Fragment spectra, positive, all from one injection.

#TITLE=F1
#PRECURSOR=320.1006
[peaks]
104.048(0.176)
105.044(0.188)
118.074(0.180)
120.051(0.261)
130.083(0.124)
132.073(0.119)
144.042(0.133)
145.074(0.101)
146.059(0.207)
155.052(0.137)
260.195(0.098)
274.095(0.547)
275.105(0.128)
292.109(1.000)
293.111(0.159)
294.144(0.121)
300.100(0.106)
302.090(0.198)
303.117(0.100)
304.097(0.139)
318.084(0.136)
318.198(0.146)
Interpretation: Mass differences fit H2O to 302.090, CH2O2 to 274.095. Tentative formulas, best first: C18H14N3O3+ (63% of fragment height). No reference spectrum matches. Observed at 733 s.

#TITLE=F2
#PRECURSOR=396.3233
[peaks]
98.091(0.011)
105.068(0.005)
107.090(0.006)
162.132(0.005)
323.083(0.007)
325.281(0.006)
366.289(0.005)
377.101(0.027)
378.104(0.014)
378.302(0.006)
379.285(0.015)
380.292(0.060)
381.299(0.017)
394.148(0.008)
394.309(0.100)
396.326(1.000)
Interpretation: Best ion formula, uncertain: C27H42NO+. Observed at 720 s.

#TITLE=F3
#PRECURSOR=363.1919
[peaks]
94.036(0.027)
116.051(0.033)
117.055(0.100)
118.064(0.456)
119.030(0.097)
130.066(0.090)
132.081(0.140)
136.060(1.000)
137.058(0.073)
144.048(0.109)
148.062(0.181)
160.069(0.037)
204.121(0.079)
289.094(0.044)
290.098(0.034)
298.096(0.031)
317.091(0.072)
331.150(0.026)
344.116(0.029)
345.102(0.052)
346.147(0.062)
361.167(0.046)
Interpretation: Tentative formulas, best first: C19H27N2O5+ (70% of fragment height). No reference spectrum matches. Observed at 751 s.

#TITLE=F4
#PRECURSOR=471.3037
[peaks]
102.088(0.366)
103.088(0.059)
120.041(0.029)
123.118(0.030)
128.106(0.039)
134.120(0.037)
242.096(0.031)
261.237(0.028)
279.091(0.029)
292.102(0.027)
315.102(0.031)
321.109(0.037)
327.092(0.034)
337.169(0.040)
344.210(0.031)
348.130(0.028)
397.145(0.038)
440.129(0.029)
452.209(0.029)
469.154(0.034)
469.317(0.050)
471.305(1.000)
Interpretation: Fragments with one fitting formula: 103.088 C4H11N2O+. No confident formula. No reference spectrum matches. Observed at 779 s.

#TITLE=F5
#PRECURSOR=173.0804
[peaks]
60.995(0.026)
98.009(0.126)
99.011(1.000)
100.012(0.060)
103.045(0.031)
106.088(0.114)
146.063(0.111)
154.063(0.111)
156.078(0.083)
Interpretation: Best ion formula, uncertain: C8H13O4+. Some main peaks are unassigned, so the spectrum may be mixed. Observed at 739 s.

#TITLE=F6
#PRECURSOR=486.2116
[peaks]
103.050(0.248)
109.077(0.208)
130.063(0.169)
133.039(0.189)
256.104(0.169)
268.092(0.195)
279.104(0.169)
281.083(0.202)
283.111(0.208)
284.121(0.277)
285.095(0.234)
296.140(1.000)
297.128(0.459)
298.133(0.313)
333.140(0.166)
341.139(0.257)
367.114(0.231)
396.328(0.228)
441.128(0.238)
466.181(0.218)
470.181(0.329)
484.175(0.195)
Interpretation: Fragments with one fitting formula: 109.077 C6H9N2+. No confident formula. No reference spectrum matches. Observed at 683 s.

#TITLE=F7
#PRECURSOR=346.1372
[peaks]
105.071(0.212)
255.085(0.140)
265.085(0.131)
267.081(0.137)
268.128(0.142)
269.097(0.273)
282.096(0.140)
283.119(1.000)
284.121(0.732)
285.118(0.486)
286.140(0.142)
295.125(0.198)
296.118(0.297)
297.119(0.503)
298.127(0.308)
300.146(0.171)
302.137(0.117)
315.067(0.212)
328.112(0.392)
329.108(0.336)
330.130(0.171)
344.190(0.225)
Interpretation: Mass differences fit NH3 to 329.108. Tentative formulas, best first: C17H20N3O5+ (75% of fragment height). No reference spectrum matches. Observed at 765 s.

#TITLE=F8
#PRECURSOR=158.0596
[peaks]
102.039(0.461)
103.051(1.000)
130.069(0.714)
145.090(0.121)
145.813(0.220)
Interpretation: Best ion formula, uncertain: C10H8NO+. Some main peaks are unassigned, so the spectrum may be mixed. Observed at 694 s.

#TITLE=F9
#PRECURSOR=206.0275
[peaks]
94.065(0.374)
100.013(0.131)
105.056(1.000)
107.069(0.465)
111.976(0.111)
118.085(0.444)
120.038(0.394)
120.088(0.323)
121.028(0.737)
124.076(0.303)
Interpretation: No confident formula. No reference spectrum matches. Observed at 778 s.

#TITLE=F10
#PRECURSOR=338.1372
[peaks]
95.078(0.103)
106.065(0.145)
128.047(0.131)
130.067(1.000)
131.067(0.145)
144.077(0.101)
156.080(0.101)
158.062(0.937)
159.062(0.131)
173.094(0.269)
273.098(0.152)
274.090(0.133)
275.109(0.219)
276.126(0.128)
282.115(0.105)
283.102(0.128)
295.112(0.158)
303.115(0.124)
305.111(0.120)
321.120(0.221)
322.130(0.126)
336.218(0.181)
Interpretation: Tentative formulas, best first: C16H21FN3O2S+ (79% of fragment height). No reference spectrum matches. Observed at 677 s.

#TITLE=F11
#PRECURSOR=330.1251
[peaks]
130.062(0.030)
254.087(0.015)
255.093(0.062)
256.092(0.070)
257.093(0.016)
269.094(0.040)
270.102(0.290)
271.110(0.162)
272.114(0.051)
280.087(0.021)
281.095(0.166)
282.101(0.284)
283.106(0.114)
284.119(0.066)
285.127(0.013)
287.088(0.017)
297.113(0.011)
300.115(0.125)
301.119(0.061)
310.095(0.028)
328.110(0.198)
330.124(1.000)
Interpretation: Mass differences fit CH2O to 300.115, CH2O2 to 284.119, C2H4O2 to 270.102, C2H5NO2 to 255.093. Tentative formulas, best first: C20H16N3O2+ (86% of fragment height). The first would be C20H15N3O2 as [M+H]+. Assuming C20H16N3O2+: assigned ions: 300.115 C19H14N3O+, 284.119 C19H14N3+, 282.101 C19H12N3+, 280.087 C19H10N3+, 270.102 C18H12N3+, 255.093 C18H11N2+, 130.062 C4H8N3O2+. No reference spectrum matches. Observed at 681 s.

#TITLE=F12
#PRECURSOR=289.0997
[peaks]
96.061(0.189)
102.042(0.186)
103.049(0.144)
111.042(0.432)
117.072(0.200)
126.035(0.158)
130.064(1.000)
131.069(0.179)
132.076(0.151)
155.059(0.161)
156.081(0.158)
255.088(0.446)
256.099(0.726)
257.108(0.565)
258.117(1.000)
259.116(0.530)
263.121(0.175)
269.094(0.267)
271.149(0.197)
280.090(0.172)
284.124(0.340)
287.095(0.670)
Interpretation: Mass differences fit HF to 269.094. Fragments with one fitting formula: 156.081 C11H10N+. No confident formula. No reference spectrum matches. Observed at 685 s.

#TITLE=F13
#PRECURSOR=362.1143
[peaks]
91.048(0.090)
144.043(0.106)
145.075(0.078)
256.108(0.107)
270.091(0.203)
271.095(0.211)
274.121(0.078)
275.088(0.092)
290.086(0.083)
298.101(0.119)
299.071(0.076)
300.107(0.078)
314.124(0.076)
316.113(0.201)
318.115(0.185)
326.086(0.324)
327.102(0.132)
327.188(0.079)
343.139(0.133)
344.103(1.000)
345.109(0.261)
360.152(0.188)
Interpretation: Mass differences fit H2O to 344.103. Tentative formulas, best first: C17H17FN3O5+ (77% of fragment height). The first would be C17H16FN3O5 as [M+H]+. Assuming C17H17FN3O5+: fragment formulas: 344.103 C17H15FN3O4+, 275.088 C15H15O5+, 270.091 C16H13FNO2+, 144.043 C9H6NO+, 91.048 C2H7N2O2+. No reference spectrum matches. Observed at 737 s.

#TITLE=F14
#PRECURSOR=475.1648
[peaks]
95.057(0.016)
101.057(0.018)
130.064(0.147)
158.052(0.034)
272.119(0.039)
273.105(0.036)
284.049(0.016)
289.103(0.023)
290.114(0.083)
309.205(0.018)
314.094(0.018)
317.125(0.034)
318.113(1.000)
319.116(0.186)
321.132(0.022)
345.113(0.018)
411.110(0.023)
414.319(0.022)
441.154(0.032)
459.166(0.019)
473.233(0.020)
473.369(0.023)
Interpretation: Best ion formula, uncertain: C30H23N2O4+. Observed at 679 s.
Peak assignments: 130.064 C9H8N+; 290.114 C19H16NO2+; 318.113 C20H16NO3+
Chance of each structure for C30H22N2O4 [M+H]+: O=C(OCC(=O)c1c[nH]c2ccccc12)c1c2c(nc3ccccc13)C(=Cc1ccc(O)cc1)CC2, p=0.21; something else, p=0.79

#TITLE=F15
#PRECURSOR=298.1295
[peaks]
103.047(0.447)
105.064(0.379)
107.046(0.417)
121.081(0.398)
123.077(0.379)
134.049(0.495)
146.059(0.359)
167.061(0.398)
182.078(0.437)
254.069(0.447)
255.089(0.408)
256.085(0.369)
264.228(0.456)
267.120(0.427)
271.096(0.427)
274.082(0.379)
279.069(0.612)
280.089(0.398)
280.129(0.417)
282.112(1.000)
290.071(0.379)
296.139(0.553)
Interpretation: Fragments with one fitting formula: 105.064 C3H9N2O2+. No confident formula. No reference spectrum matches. Observed at 766 s.

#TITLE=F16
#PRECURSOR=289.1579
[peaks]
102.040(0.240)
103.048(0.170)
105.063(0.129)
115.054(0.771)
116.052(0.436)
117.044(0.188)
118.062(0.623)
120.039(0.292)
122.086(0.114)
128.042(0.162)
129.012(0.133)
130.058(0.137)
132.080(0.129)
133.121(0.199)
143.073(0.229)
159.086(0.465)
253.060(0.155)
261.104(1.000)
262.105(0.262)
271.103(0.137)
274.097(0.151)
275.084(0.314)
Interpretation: Fragments with one fitting formula: 133.121 C7H17O2+, 103.048 C3H7N2O2+. No confident formula. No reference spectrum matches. Observed at 783 s.

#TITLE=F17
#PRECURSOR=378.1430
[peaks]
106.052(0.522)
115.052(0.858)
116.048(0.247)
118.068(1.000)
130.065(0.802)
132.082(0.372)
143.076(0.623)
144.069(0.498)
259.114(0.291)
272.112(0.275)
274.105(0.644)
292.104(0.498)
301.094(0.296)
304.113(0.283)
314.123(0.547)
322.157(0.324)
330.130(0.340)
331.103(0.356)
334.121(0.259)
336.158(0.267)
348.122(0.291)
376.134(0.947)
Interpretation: Mass differences fit CH2O2 + H2O to 314.123. No confident formula. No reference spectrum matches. Observed at 736 s.

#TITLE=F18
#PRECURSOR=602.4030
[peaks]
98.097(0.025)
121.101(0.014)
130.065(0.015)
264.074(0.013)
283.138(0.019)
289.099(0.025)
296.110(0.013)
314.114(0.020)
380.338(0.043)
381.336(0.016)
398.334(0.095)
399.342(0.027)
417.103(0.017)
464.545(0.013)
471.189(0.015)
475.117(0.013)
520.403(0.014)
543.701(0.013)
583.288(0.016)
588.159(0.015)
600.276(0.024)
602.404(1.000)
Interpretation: Fragments with one fitting formula: 121.101 C9H13+, 98.097 C6H12N+. Tentative formulas, best first: C35H56NO7+ (65% of fragment height). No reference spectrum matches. Observed at 736 s.

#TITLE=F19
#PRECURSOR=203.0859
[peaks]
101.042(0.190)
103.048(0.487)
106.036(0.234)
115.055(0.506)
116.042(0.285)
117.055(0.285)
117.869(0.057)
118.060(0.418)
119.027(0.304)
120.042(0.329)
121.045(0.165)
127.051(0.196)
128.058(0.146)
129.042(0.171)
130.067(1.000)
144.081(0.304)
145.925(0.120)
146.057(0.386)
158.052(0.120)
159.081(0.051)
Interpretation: Tentative formulas, best first: C8H15N2O2S+ (61% of fragment height). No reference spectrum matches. Observed at 735 s.

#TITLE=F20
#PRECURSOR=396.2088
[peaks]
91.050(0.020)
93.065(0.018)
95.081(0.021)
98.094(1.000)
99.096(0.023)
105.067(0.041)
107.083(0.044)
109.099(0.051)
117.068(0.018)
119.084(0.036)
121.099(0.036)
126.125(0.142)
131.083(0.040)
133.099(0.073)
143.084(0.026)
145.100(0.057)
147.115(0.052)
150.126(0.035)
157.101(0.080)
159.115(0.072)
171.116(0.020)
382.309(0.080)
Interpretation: Fragments with one fitting formula: 126.125 C8H16N+, 98.094 C6H12N+. No confident formula. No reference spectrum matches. Observed at 781 s.

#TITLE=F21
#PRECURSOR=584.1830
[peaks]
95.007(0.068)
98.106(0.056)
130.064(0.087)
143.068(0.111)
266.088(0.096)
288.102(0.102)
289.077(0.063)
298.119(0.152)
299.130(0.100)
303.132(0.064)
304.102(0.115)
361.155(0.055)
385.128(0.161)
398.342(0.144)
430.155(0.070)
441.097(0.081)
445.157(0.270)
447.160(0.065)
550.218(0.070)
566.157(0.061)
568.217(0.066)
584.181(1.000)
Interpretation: No confident formula. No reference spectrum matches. Observed at 792 s.

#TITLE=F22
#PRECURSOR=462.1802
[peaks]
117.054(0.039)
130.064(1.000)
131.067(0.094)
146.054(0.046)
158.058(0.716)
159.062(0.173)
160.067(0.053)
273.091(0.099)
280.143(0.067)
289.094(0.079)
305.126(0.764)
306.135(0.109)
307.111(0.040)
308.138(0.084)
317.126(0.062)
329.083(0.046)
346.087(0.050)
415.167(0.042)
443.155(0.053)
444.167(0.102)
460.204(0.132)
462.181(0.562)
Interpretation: Mass differences fit H2O to 444.167. Tentative formulas, best first: C29H24N3O3+ (89% of fragment height). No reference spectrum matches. Observed at 759 s.

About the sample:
Source: Bacteria (unidentified marine isolate)
Mass spectrometer: micrOTOF-Q II
Material: bacterial culture extract
Insecticidal activity class: C
Extract: ethyl acetate
Medium: A1 liquid medium
Method: C18 reverse phase, ESI positive, micrOTOF-Q II
Title: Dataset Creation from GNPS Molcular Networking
Keywords: Marine, Bacteria
Repository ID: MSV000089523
